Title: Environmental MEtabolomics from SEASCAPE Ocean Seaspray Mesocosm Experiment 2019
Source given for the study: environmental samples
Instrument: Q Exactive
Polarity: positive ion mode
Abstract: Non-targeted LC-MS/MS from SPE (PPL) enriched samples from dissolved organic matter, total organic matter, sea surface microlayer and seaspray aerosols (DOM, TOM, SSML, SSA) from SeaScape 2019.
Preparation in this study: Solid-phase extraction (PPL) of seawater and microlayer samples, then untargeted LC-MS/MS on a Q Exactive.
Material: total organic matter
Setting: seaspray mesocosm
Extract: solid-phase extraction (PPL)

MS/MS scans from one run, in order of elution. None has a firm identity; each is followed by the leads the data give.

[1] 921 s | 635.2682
50-100% at m/z 149.0233 [C8H5O3+].
15-50% at m/z 189.0547 [C11H9O3+],193.0495 [C10H9O4+],207.0652 [C11H11O4+],255.0861 [C12H15O6+],295.1175 [C15H19O6+],323.1488 [C17H23O6+],563.3787.
0-15% at m/z 233.0811 [C13H13O4+],247.0972 [C14H15O4+],341.0652 [C18H13O7+],355.0811 [C19H15O7+],359.0802,385.0919 [C20H17O8+].
Result: Ion C32H43O13+, likely [M+H]+ of C32H42O13; structure open. This ion alone may not settle the call.

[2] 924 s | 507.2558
50-100% at m/z 155.0317 [C5H8NaO4+],199.0579 [C7H12NaO5+],227.0889 [C9H16NaO5+],348.2885,365.1570 [C17H26NaO7+ (loss of C8H14O2)].
15-50% at m/z 111.0059 [C3H4NaO3+],149.0241 [C8H5O3+],216.0616,219.1756,243.0857 [C11H15O6+],405.1967.
Result: Ion formula probably C25H40NaO9+.

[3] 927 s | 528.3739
50-100% at m/z 73.0646 [C4H9O+],145.0860 [C7H13O3+].
0-15% at m/z 59.0490 [C3H7O+],74.0680,87.0439 [C4H7O2+],117.0911,146.0892,149.0236,163.0386,193.0499.
Result: Ion C25H54NO10+, likely [M+NH4]+ of C25H50O10; structure open.

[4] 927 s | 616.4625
50-100% at m/z 59.0490 [C3H7O+],117.0910 [C6H13O2+].
15-50% at m/z 131.0701 [C6H11O3+].
0-15% at m/z 73.0646 [C4H9O+],87.0440 [C4H7O2+],97.0648 [C6H9O+],99.0802 [C6H11O+],115.0753 [C6H11O2+],122.0712,129.0908 [C7H13O2+],145.0861 [C7H13O3+],175.1326 [C9H19O3+],184.0737,203.1408.
Result: [M+NH4]+ of C30H62O11, probably PPG (10), CC(O)COC(C)COC(C)COC(C)COC(C)COC(C)COC(C)COC(C)COC(C)COC(C)CO. Class: Organooxygen compounds.
Chance of each structure for C30H62O11 [M+NH4]+: PPG (10), CC(O)COC(C)COC(C)COC(C)COC(C)COC(C)COC(C)COC(C)COC(C)COC(C)CO: 78%; CC(O)COC(C)COC(C)COC(C)COC(C)COCC(C)OCC(C)OCC(C)OCC(C)OCC(C)O: 6%; other: 16%

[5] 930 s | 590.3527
50-100% at m/z 117.0545 [C5H9O3+].
15-50% at m/z 143.1067 [C8H15O2+],161.0956 [C11H13O+],227.1432 [C16H19O+],245.1535 [C16H21O2+],289.1804 [C18H25O3+].
0-15% at m/z 59.0489 [C3H7O+],97.1011 [C7H13+],121.0648 [C8H9O+],161.0807 [C7H13O4+],165.0910 [C10H13O2+],187.1119 [C13H15O+],189.0914 [C12H13O2+],555.3154 [C29H47O10+ (loss of H2O + NH3)].
Result: Ion C29H52NO11+, likely [M+NH4]+ of C29H48O11; structure open.

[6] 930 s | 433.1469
50-100% at m/z 433.1467 [C20H26NaO9+ (precursor)].
15-50% at m/z 333.0948 [C15H18NaO7+ (loss of C5H8O2)].
0-15% at m/z 73.0645 [C4H9O+],95.0852 [C7H11+],107.0855 [C8H11+],109.0646 [C7H9O+],121.1012 [C9H13+],143.0704 [C7H11O3+],145.0861 [C7H13O3+],149.0229 [C8H5O3+],167.0680 [C7H12NaO3+],289.0685 [C13H14NaO6+ (loss of C7H12O3)],290.0728,334.1002.
Result: Ion formula probably C20H26NaO9+.

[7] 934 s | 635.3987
50-100% at m/z 563.3765 [C27H56NaO10+ (loss of C3H4O2)].
15-50% at m/z 564.3792.
0-15% at m/z 117.0544 [C5H9O3+],149.0229,161.0953,184.0727,255.0838,385.2214,505.3455,519.1936,563.2676,563.3047 [C25H48NaO12+ (loss of C5H12)].
Result: Ion C30H60NaO12+, likely [M+Na]+ of C30H60O12; structure open. A better scan would help confirm this.

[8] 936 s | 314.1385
50-100% at m/z 268.0973 [C16H14NO3+ (loss of C2H6O)],286.1078 [C16H16NO4+ (loss of C2H4)].
0-15% at m/z 269.1006,287.1111.
Result: [M+H]+ of C18H19NO4, probably Coumarin 314, CCOC(=O)c1cc2cc3c4c(c2oc1=O)CCCN4CCC3. Class: Coumarins and derivatives.
Chance of each structure for C18H19NO4 [M+H]+: Coumarin 314, CCOC(=O)c1cc2cc3c4c(c2oc1=O)CCCN4CCC3: 86%; other: 14%

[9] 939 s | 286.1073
50-100% at m/z 268.0967 [C16H14NO3+ (loss of H2O)],286.1071 [C16H16NO4+ (precursor)].
0-15% at m/z 97.0299,103.9679,127.1120,127.1199,165.9060,175.2068,226.1258,240.1837,268.1231,280.7256.
Result: Ion C16H16NO4+, likely [M+H]+ of C16H15NO4; structure open.
Chance of each structure for C16H15NO4 [M+H]+: Coumarin 343, O=C(O)c1cc2cc3c4c(c2oc1=O)CCCN4CCC3: 36%; other: 64%

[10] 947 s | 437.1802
50-100% at m/z 149.0233 [C8H5O3+].
15-50% at m/z 69.0696 [C5H9+],146.9814,157.0471,185.0805 [C9H13O4+],235.0961 [C13H15O4+],237.0133,253.1070 [C13H17O5+ (loss of C9H12O4)],337.1129,337.1420.
0-15% at m/z 99.0074 [C4H3O3+],157.0836,167.0342 [C8H7O4+],237.0484.
Result: The ion is C22H29O9+. A better scan would help confirm this.
Chance of each structure for C22H28O9 [M+H]+: CC(C)(CO)COC(=O)c1ccc(C(=O)OCC(C)(C)COC(=O)C=CC(=O)O)cc1 (in silico): 11%; other: 89%

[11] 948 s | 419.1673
50-100% at m/z 149.0232 [C8H5O3+],419.1664 [C20H28NaO8+ (precursor)].
15-50% at m/z 69.0696 [C5H9+],217.0857 [C13H13O3+].
0-15% at m/z 99.0074 [C4H3O3+],105.0339,167.0343 [C8H7O4+],167.0677 [C7H12NaO3+],185.0801,197.0963,199.0752,235.0959 [C13H15O4+ (loss of C7H13NaO4)],275.0870,333.0934 [C15H18NaO7+ (loss of C5H10O)].
Result: Ion formula probably C20H28NaO8+. A better scan would help confirm this.

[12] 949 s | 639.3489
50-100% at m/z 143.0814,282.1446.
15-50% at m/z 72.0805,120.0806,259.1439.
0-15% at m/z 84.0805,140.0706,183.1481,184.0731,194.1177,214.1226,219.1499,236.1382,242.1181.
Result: Fragments with one fitting formula: 143.0814 C6H11N2O2+, 120.0806 C8H10N+, 84.0805 C5H10N+, 72.0805 C4H10N+. Commonly read as 120.0806 (phenylalanine immonium), though other structures fit.

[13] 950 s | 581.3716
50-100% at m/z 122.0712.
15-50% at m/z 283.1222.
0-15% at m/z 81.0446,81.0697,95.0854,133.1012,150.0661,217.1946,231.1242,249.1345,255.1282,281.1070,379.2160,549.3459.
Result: Mass differences fit CH4O to 549.3459. Fragments with one fitting formula: 122.0712 C6H8N3+.

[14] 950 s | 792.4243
50-100% at m/z 375.2000.
15-50% at m/z 380.1938 [C20H27N3NaO3+],398.2046 [C20H29N3NaO4+],522.2675,679.3719.
0-15% at m/z 352.1992 [C19H27N3NaO2+],354.2153 [C19H29N3NaO2+],376.2045,491.2613,509.2717,511.2890,523.2861,568.2928,661.3588 [C37H49N4O7+ (loss of C2H10N3NaO2)].
Result: Ion C39H59N7NaO9+, likely [M+Na]+ of C39H59N7O9; structure open.

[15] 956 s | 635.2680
50-100% at m/z 149.0232 [C8H5O3+].
15-50% at m/z 189.0546 [C11H9O3+],193.0495 [C10H9O4+],207.0652 [C11H11O4+],255.0850,295.1174 [C15H19O6+],323.1475,341.0652 [C18H13O7+].
0-15% at m/z 233.0799 [C13H13O4+],355.0838,385.0976 [C13H21O13+],403.1758 [C22H27O7+],421.1904 [C15H33O13+],563.3760.
Result: Ion formula probably C32H43O13+. This ion alone may not settle the call.

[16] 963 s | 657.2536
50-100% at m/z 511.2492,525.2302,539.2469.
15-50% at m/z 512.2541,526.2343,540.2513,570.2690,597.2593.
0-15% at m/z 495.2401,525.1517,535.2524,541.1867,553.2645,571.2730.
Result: Ion formula probably C32H42NaO13+. A better scan would help confirm this.

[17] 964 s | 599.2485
50-100% at m/z 525.2497 [C31H33N4O4+ (loss of C2H2O3)],555.2603 [C32H35N4O5+ (loss of CO2)].
15-50% at m/z 122.0713 [C6H8N3+],233.1532 [C15H21O2+],519.2401 [C32H31N4O3+ (loss of CH4O4)].
0-15% at m/z 121.1010 [C9H13+],145.1012 [C11H13+],165.0910 [C10H13O2+],183.1173 [C14H15+],203.1433 [C14H19O+],221.1534 [C14H21O2+],493.2588 [C31H33N4O2+ (loss of C2H2O5)],511.2799,537.2634.
Result: Ion C33H35N4O7+, likely [M+H]+ of C33H34N4O7; structure open. A better scan would help confirm this.

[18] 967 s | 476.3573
50-100% at m/z 476.3574 [C25H50NO7+ (precursor)].
0-15% at m/z 71.0852 [C5H11+],81.0695 [C6H9+],95.0852 [C7H11+],104.1066 [C5H14NO+],109.1011 [C8H13+],192.1227 [C8H18NO4+],211.2064 [C14H27O+],229.2147,248.1483 [C11H22NO5+],255.2310 [C16H31O2+],285.2421 [C17H33O3+ (loss of C8H17NO4)],313.2368 [C18H33O4+ (loss of C7H17NO3)],388.3391.
Result: Ion formula probably C25H50NO7+.
Chance of each structure for C25H49NO7 [M+H]+: CCCCCCCCCCCCCC(=O)OCC(O)COCC(OCC[N+](C)(C)C)C(=O)[O-] (in silico): 15%; other: 85%

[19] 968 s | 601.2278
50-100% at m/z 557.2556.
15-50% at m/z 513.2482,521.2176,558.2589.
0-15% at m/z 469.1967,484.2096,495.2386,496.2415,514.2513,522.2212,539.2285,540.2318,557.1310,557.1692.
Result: Ion formula probably C32H33N4O8+. A better scan would help confirm this. Much of the strong signal is not assigned to this ion.

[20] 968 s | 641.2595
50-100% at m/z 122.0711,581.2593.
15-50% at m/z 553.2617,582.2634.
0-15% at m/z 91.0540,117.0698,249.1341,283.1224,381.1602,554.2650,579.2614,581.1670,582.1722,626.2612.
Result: Ion formula probably C35H37N4O8+. A better scan would help confirm this.

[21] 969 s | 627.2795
50-100% at m/z 554.2507 [C32H34N4O5+•],583.2907 [C34H39N4O5+ (loss of CO2)].
15-50% at m/z 481.2219,482.2310,510.2640 [C33H36NO4+ (loss of C2H3N3O3)],553.2892,567.2606 [C33H35N4O5+ (loss of C2H4O2)],581.2749 [C34H37N4O5+ (loss of CH2O2)],627.2838 [C35H39N4O7+ (precursor)].
0-15% at m/z 122.0709 [C6H8N3+],456.1932 [C29H28O5+•],467.2083,539.2787 [C33H37N3O4+•],555.2549.
Result: Ion C35H39N4O7+, likely [M+H]+ of C35H38N4O7; structure open.

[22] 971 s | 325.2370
50-100% at m/z 135.1166 [C10H15+ (loss of C9H18O4)],149.1323 [C11H17+ (loss of C8H16O4)],233.1897 [C16H25O+ (loss of C3H8O3)].
15-50% at m/z 81.0696 [C6H9+],93.0695 [C7H9+],95.0851 [C7H11+],107.0852 [C8H11+],109.1009 [C8H13+],121.1010 [C9H13+],123.1165 [C9H15+],133.1010 [C10H13+ (loss of C9H20O4)],159.1167 [C12H15+ (loss of C7H18O4)],205.1948 [C15H25+ (loss of C4H8O4)],215.1789 [C16H23+ (loss of C3H10O4)].
Result: Likely the lipid MG 16:3 (C19H32O4, [M+H]+).

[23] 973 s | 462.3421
50-100% at m/z 104.1067 [C5H14NO+].
15-50% at m/z 132.1018 [C6H14NO2+],462.3423 [C24H48NO7+ (precursor)].
0-15% at m/z 86.0961 [C5H12N+],105.1099,303.0996.
Result: [M+H]+ of C24H47NO7; a weak lead is LDGCC 14:0, CCCCCCCCCCCCCC(=O)OCC(O)COC(OCC[N+](C)(C)C)C(=O)[O-] or something close to it.
Chance of each structure for C24H47NO7 [M+H]+: LDGCC 14:0, CCCCCCCCCCCCCC(=O)OCC(O)COC(OCC[N+](C)(C)C)C(=O)[O-]: 63%; other: 37%

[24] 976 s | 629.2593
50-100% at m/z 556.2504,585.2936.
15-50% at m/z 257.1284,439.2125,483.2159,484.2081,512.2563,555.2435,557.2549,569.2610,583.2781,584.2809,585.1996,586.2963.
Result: The ion is C34H37N4O8+. A better scan would help confirm this.

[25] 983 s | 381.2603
50-100% at m/z 381.2608 [C20H38NaO5+ (precursor)].
15-50% at m/z 171.0626 [C6H12NaO4+].
0-15% at m/z 107.0856,109.1016,121.1014,147.0806,151.0749,161.0964,173.0783 [C6H14NaO4+],173.0954,176.0947,201.1268,215.1064,243.1370.
Result: Ion formula probably C20H38NaO5+.

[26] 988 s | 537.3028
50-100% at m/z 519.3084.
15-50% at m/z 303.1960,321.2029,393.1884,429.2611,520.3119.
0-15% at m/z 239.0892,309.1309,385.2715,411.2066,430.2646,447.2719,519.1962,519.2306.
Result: The ion is C27H46NaO9+. A better scan would help confirm this.

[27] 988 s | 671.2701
50-100% at m/z 267.1129 [C16H15N2O2+].
15-50% at m/z 254.1051 [C15H14N2O2+•],268.1161,284.1156 [C16H16N2O3+•],285.1227 [C16H17N2O3+],339.0976 [C18H15N2O5+].
0-15% at m/z 206.0448 [C10H8NO4+],212.1071 [C14H14NO+],239.1175 [C15H15N2O+],241.1336 [C15H17N2O+],255.1098,286.1264,340.1028,353.1133 [C19H17N2O5+].
Result: Ion formula probably C36H39N4O9+.

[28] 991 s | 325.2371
50-100% at m/z 121.1010 [C9H13+],135.1167 [C10H15+ (loss of C9H18O4)],149.1323 [C11H17+ (loss of C8H16O4)],215.1792 [C16H23+ (loss of C3H10O4)],233.1898 [C16H25O+ (loss of C3H8O3)].
15-50% at m/z 81.0696 [C6H9+],93.0696 [C7H9+],95.0852 [C7H11+],107.0853 [C8H11+],109.1009 [C8H13+],123.1167 [C9H15+],133.1010 [C10H13+ (loss of C9H20O4)],159.1167 [C12H15+ (loss of C7H18O4)],205.1950 [C15H25+ (loss of C4H8O4)].
Result: Likely the lipid MG 16:3 (C19H32O4, [M+H]+).

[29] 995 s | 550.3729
50-100% at m/z 79.0540 [C6H7+],81.0696 [C6H9+],91.0540 [C7H7+],93.0697 [C7H9+],95.0853 [C7H11+],103.0387 [C4H7O3+],104.1069 [C5H14NO+],105.0697 [C8H9+],117.0697 [C9H9+],119.0854 [C9H11+],131.0855 [C10H11+],145.1011 [C11H13+].
15-50% at m/z 67.0540 [C5H7+],107.0854 [C8H11+].
Result: Ion formula probably C31H52NO7+. A better scan would help confirm this.
